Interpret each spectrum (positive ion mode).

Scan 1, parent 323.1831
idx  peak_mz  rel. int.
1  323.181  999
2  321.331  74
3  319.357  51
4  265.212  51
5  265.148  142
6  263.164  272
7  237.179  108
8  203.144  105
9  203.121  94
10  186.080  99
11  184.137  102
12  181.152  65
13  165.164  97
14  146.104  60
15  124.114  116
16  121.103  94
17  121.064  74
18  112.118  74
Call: Tentative composition C16H28NaO5+. This scan alone may not settle the call. tR 3.5 min.

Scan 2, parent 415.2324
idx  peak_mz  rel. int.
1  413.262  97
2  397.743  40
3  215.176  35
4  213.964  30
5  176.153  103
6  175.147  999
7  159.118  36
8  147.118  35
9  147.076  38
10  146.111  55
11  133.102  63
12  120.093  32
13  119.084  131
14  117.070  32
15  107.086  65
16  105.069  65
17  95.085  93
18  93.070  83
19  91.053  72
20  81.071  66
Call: Ion C21H35O8+, likely [M+H]+ of C21H34O8; structure open. (p = 0.83). tR 3.5 min.

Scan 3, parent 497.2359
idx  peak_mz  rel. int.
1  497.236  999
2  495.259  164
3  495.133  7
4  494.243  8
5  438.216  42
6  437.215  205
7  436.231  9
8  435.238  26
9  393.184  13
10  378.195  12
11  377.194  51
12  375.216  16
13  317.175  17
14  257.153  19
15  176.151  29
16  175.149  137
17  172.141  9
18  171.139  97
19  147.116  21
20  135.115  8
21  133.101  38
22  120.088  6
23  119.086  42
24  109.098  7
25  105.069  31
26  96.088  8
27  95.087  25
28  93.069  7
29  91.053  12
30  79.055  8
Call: Losses from the precursor: C2H4O2 to 437.215. Main product ions: 175.149 C13H19+, 171.139 C10H19O2+, 119.086 C9H11+. Tentative composition C23H38NaO10+. (p = 0.68). tR 3.5 min.

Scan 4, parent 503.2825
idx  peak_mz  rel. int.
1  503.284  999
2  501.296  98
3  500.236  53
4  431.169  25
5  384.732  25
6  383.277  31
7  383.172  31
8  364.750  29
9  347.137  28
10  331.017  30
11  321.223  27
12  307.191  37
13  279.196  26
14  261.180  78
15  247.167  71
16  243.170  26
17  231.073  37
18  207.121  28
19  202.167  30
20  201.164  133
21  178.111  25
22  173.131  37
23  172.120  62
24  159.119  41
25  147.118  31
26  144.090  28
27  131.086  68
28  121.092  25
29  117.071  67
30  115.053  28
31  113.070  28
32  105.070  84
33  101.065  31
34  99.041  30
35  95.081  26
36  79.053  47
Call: No confident match or formula. tR 3.5 min.

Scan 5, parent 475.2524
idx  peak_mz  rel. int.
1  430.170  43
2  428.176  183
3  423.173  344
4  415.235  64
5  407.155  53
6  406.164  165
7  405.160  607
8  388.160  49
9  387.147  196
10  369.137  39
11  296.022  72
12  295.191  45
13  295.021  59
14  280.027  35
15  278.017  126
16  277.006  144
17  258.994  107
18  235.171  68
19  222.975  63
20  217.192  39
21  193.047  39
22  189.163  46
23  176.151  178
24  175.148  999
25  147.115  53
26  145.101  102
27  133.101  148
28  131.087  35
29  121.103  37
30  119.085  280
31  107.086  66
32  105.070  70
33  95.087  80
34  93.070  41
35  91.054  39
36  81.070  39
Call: Tentative composition C23H39O10+. Much of the strong signal is not assigned to this ion. tR 3.5 min.

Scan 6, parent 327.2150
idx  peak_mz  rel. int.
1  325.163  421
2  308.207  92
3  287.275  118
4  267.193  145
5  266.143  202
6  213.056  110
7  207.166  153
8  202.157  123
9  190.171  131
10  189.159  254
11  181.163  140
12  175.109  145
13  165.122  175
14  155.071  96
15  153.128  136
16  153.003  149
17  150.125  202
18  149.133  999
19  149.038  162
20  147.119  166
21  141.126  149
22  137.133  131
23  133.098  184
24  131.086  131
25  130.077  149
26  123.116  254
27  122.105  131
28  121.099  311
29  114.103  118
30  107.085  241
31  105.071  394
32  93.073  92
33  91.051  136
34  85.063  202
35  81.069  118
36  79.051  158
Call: Losses from the precursor: C2H4O2 to 267.193. Tentative composition C18H31O5+. This scan alone may not settle the call. tR 3.6 min.

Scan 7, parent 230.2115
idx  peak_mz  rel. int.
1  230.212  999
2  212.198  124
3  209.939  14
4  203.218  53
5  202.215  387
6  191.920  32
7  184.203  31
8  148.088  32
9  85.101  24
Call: Ion formula C13H28NO2+; adduct and structure open. This scan alone may not settle the call. tR 3.6 min.

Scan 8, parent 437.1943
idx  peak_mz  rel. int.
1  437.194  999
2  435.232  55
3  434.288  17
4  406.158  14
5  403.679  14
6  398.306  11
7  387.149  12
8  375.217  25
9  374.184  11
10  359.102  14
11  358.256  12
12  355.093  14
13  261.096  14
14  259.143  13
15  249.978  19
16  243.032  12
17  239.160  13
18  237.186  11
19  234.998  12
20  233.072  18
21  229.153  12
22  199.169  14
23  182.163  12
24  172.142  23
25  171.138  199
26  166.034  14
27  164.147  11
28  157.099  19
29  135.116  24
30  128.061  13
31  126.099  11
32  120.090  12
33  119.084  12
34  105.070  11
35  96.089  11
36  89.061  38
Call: Tentatively Eplerenone, COC(=O)C1CC2=CC(=O)CCC2(C)C23OC2CC2(C)C(CCC24CCC(=O)O4)C13 (C24H30O6, [M+Na]+). This scan alone may not settle the call. (p = 0.54). tR 3.6 min.
Structure candidates for C24H30O6 [M+Na]+, most likely first: Eplerenone, COC(=O)C1CC2=CC(=O)CCC2(C)C23OC2CC2(C)C(CCC24CCC(=O)O4)C13 (0.54); Armillarin, COc1cc(C)c(C(=O)OC2CC3(C)C4CC(C)(C)CC4C=C(C=O)C23O)c(O)c1 (0.04); Cc1cc(CO)cc(O)c1C(=O)OC1CC2(C)C3CC(C)(C)CC3C=C(C=O)C12O (0.03); not listed (0.39)

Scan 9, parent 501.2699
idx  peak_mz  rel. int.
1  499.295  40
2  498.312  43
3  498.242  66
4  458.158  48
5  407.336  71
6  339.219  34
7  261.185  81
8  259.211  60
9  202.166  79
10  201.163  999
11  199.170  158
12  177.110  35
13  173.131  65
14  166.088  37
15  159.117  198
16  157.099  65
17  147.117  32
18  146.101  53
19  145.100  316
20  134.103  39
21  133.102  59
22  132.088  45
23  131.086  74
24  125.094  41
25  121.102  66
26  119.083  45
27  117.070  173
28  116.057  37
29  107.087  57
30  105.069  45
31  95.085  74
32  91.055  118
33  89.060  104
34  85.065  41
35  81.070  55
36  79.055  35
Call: Ion C25H41O10+, likely [M+H]+ of C25H40O10; structure open. (p = 0.78). tR 3.6 min.

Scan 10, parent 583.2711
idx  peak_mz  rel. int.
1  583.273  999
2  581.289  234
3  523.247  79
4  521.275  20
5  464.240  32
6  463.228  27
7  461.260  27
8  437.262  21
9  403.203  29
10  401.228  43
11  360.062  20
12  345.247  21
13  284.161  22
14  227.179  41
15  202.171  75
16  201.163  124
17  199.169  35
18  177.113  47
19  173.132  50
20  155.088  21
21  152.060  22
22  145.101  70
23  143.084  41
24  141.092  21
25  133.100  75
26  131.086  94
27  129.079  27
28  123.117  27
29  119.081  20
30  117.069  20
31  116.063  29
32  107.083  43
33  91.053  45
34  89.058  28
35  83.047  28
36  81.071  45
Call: Losses from the precursor: C2H4O2 to 523.247. Tentative composition C27H44NaO12+. This scan alone may not settle the call. (p = 0.69). tR 3.6 min.

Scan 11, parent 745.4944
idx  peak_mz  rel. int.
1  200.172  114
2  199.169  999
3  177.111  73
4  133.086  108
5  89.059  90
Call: Tentatively CCCCCCCCCC(=O)OCCOCCOCCOCCOCCOCCOCCOCCOCCOCCOCCOCCOCCO (C36H72O15, [M+H]+). Class: Fatty Acyls. (p = 0.53). tR 3.6 min.
Structure candidates for C36H72O15 [M+H]+, most likely first: CCCCCCCCCC(=O)OCCOCCOCCOCCOCCOCCOCCOCCOCCOCCOCCOCCOCCO (0.53); not listed (0.47)

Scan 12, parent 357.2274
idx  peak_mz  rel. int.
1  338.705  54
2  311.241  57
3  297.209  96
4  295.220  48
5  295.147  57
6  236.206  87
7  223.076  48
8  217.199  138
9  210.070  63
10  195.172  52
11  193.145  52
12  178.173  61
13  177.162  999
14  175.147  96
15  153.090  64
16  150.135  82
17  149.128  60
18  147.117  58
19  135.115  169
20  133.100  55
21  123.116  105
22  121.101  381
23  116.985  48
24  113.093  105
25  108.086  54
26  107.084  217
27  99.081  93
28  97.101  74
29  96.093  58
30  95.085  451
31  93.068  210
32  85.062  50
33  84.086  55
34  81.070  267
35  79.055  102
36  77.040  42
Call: Ion formula C19H33O6+; adduct and structure open. This scan alone may not settle the call. tR 3.8 min.

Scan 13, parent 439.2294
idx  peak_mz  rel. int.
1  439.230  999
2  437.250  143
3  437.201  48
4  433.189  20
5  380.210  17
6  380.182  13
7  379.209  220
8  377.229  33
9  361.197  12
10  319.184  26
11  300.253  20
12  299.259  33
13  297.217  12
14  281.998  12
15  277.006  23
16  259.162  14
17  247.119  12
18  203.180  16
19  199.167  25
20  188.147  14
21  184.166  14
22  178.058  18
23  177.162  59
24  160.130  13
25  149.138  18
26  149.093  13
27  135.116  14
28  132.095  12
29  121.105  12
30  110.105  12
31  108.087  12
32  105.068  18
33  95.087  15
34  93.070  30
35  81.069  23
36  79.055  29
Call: Losses from the precursor: C2H4O2 to 379.209. Fragments: 377.229 C20H34NaO5+, 299.259 C18H35O3+, 203.180 C15H23+, 177.162 C13H21+, 93.070 C7H9+, 79.055 C6H7+. Tentative composition C21H36NaO8+. (p = 0.75). tR 3.8 min.

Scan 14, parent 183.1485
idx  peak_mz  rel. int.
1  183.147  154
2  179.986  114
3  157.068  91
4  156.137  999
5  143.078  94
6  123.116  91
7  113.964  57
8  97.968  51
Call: Losses from the precursor: HCN to 156.137. Ion C10H19N2O+, likely [M+H]+ of C10H18N2O; structure open. This scan alone may not settle the call. (p = 0.86). tR 3.9 min.

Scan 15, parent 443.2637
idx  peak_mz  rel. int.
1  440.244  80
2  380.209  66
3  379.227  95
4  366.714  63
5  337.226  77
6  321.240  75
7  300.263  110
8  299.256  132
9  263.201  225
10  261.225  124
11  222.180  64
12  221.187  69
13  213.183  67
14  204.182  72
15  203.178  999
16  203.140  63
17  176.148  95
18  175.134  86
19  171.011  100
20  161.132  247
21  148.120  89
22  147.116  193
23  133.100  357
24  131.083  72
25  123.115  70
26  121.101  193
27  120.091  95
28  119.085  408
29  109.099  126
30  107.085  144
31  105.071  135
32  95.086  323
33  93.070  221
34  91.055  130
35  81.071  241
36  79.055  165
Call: Losses from the precursor: C6H12O6 to 263.201. Tentative composition C23H39O8+. (p = 0.56). tR 3.9 min.
Structure candidates for C23H38O8 [M+H]+, most likely first: Cochliobolin E, CC(=O)OCC1C2C(COC3OC(CO)C(O)C(O)C3O)=C(C)C1(C)CCC2C(C)C (0.11); not listed (0.89)

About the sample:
Species: Homo sapiens
Mass spectrometer: maXis
Material: feces (swab extract)
Extract: 90% ethanol
Project: AMG 500 09202016
